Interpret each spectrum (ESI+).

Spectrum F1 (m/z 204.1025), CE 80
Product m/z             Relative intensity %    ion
56.0497                 57                      C3H6N+
70.0654                 66                      C4H8N+
84.0447                 42                      C4H6NO+
86.9195                 43
91.0544                 88                      C7H7+
103.0545                91                      C8H7+
120.0809                45                      C8H10N+ (loss of C4H4O2)
130.0652                100                     C9H8N+ (loss of C3H6O2)
Call: Tentative composition C12H14NO2+. This scan alone may not settle the call. (p = 0.86).

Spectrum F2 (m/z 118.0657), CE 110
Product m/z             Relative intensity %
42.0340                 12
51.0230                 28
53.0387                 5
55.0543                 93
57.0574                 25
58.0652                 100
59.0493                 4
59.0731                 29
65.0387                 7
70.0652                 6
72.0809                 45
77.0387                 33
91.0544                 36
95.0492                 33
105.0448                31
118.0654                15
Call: The ion is C8H8N+.

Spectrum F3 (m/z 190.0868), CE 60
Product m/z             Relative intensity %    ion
79.0544                 13                      C6H7+
91.0544                 24                      C7H7+ (loss of C4H5NO2)
93.0450                 16
105.0338                16                      C7H5O+ (loss of C4H7NO)
105.0701                100                     C8H9+ (loss of C3H3NO2)
117.0703                12                      C9H9+ (loss of C2H3NO2)
118.0656                15                      C8H8N+ (loss of C3H4O2)
120.0558                16
120.0726                21
120.0814                48                      C8H10N+ (loss of C3H2O2)
130.0655                18                      C9H8N+ (loss of C2H4O2)
144.0811                32                      C10H10N+ (loss of CH2O2)
162.1035                12
Call: C11H12NO2+; most likely C11H11NO2 as [M+H]+. No structure assigned. (p = 0.85).

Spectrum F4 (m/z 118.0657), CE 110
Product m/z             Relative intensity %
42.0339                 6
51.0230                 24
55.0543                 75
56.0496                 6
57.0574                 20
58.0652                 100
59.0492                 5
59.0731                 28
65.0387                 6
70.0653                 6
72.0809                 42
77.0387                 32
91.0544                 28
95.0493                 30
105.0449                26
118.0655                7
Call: The ion is C8H8N+.

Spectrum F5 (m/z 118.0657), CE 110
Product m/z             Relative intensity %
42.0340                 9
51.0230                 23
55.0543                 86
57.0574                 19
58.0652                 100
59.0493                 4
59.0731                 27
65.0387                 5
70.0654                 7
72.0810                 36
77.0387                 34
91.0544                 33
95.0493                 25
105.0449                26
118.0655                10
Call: The ion is C8H8N+.

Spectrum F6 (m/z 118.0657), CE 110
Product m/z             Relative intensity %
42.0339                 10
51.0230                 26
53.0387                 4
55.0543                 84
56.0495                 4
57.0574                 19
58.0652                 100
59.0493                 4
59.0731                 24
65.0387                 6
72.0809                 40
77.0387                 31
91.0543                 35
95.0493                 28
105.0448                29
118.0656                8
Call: The ion is C8H8N+.

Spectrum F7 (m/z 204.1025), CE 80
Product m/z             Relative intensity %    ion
55.9639                 12
56.0496                 14                      C3H6N+
64.9898                 11
69.0701                 19                      C5H9+
70.0654                 31                      C4H8N+
71.0686                 15
86.0967                 27
91.0544                 100                     C7H7+
105.0702                12                      C8H9+ (loss of C4H5NO2)
107.0607                18
118.0653                13                      C8H8N+ (loss of C4H6O2)
130.0657                22                      C9H8N+ (loss of C3H6O2)
Call: Tentative composition C12H14NO2+. (p = 0.89).

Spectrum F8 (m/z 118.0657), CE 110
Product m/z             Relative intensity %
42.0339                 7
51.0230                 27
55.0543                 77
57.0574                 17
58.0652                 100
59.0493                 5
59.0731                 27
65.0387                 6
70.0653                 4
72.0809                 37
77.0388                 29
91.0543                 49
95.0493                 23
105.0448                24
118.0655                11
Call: The ion is C8H8N+.

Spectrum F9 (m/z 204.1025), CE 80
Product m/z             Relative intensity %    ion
55.9447                 28
55.9694                 26
56.0495                 42                      C3H6N+
68.0496                 40                      C4H6N+
84.0812                 32                      C5H10N+
84.1011                 32
88.8970                 30
91.0545                 100                     C7H7+
93.0453                 28
103.0543                41                      C8H7+
118.0654                60                      C8H8N+ (loss of C4H6O2)
119.0734                67                      C8H9N+•
130.0656                51                      C9H8N+ (loss of C3H6O2)
132.0811                37                      C9H10N+ (loss of C3H4O2)
Call: Tentative composition C12H14NO2+. This scan alone may not settle the call. (p = 0.77).

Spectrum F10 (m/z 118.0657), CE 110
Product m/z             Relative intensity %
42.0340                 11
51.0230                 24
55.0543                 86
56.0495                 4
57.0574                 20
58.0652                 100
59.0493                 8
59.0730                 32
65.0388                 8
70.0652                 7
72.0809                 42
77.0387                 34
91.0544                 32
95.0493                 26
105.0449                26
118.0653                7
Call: The ion is C8H8N+.

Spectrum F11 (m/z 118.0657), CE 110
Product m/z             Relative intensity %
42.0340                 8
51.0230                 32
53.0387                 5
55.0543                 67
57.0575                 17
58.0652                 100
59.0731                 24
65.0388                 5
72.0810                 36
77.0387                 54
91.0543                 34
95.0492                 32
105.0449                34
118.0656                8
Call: The ion is C8H8N+.

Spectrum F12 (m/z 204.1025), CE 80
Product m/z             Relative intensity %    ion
63.0183                 31
70.0653                 51                      C4H8N+
80.0497                 35                      C5H6N+
91.0545                 100                     C7H7+
94.0657                 29                      C6H8N+
124.8970                29
130.0656                31                      C9H8N+ (loss of C3H6O2)
132.0818                37                      C9H10N+ (loss of C3H4O2)
148.0933                29
Call: Tentative composition C12H14NO2+. This scan alone may not settle the call. (p = 0.87).

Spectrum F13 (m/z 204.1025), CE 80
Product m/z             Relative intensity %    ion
50.8989                 62
58.0337                 52
84.0446                 60                      C4H6NO+
86.1010                 62
91.0545                 100                     C7H7+
103.0547                84                      C8H7+
105.0700                76                      C8H9+ (loss of C4H5NO2)
118.0652                69                      C8H8N+ (loss of C4H6O2)
130.0656                81                      C9H8N+ (loss of C3H6O2)
131.0683                69
146.0132                55
Call: Tentative composition C12H14NO2+. This scan alone may not settle the call. (p = 0.87).

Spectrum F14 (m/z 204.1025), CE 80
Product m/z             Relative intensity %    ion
63.0523                 41
70.0655                 51                      C4H8N+
83.9547                 39
91.0544                 100                     C7H7+
103.0544                52                      C8H7+
105.0700                55                      C8H9+ (loss of C4H5NO2)
117.0575                50                      C8H7N+•
118.0656                95                      C8H8N+ (loss of C4H6O2)
130.0659                83                      C9H8N+ (loss of C3H6O2)
146.9928                41
168.0735                40
192.0219                42
Call: Tentative composition C12H14NO2+. This scan alone may not settle the call. (p = 0.87).

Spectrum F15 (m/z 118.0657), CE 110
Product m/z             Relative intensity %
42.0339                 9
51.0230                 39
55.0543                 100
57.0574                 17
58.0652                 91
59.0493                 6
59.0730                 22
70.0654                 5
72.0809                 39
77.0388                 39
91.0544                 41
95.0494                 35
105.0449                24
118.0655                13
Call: The ion is C8H8N+.

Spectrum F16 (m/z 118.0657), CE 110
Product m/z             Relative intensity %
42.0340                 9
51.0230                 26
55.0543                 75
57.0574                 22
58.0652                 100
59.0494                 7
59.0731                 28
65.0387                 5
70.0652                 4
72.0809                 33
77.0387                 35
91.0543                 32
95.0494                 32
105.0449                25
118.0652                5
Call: The ion is C8H8N+.

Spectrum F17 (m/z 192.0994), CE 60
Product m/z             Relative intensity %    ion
55.0544                 39                      C4H7+
66.0341                 17                      C4H4N+
91.0545                 20                      C7H7+
93.0449                 16
93.0574                 16                      C6H7N+•
94.0653                 15                      C6H8N+ (loss of C5H6O2)
98.1333                 12
103.0546                15                      C8H7+ (loss of C3H7NO2)
105.0701                76                      C8H9+ (loss of C3H5NO2)
106.0651                12                      C7H8N+ (loss of C4H6O2)
107.0365                19                      C6H5NO+•
111.0556                100
117.0577                11                      C8H7N+•
118.0654                19                      C8H8N+ (loss of C3H6O2)
119.0603                14
119.0859                63                      C9H11+ (loss of C2H3NO2)
120.0810                21                      C8H10N+ (loss of C3H4O2)
129.0702                13                      C10H9+ (loss of CH5NO2)
131.0730                20                      C9H9N+•
136.0759                12                      C8H10NO+ (loss of C3H4O)
146.0715                16
146.0969                40                      C10H12N+ (loss of CH2O2)
147.0561                12
150.0918                39                      C9H12NO+ (loss of C2H2O)
174.0668                13
174.0920                16                      C11H12NO+ (loss of H2O)
174.1028                15
192.1028                33                      C11H14NO2+ (precursor)
Call: The ion is C11H14NO2+. (p = 0.92).

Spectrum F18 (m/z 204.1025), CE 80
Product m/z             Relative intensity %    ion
69.0699                 27                      C5H9+
91.0542                 100                     C7H7+
103.0543                35                      C8H7+
105.0706                19                      C8H9+ (loss of C4H5NO2)
106.0654                22                      C7H8N+ (loss of C5H6O2)
115.0543                20                      C9H7+ (loss of C3H7NO2)
130.0653                39                      C9H8N+ (loss of C3H6O2)
158.0965                25                      C11H12N+ (loss of CH2O2)
187.0882                21
Call: Tentative composition C12H14NO2+. This scan alone may not settle the call. (p = 0.87).

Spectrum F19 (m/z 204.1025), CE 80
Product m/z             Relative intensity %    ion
48.0398                 8
55.0544                 10                      C4H7+
59.8920                 9
68.0497                 9                       C4H6N+
69.0701                 23                      C5H9+
70.9049                 8
80.0498                 8                       C5H6N+
84.0446                 11                      C4H6NO+
86.0966                 15
91.0544                 100                     C7H7+
93.0450                 10
96.0445                 10                      C5H6NO+
118.0654                18                      C8H8N+ (loss of C4H6O2)
130.0655                19                      C9H8N+ (loss of C3H6O2)
134.0716                8
136.0621                16
Call: Tentative composition C12H14NO2+. (p = 0.72).

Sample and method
Source: Bacteroides uniformis
MS platform: Thermo Orbitrap Exploris 480
Sample metadata: material: culture supernatant; strain: strain F8; medium: tryptic soy broth; condition: MECFS; chromatography: Reversed phase; CORTECS UPLC T3 (50 x 2.1mm, 1.6um)
Data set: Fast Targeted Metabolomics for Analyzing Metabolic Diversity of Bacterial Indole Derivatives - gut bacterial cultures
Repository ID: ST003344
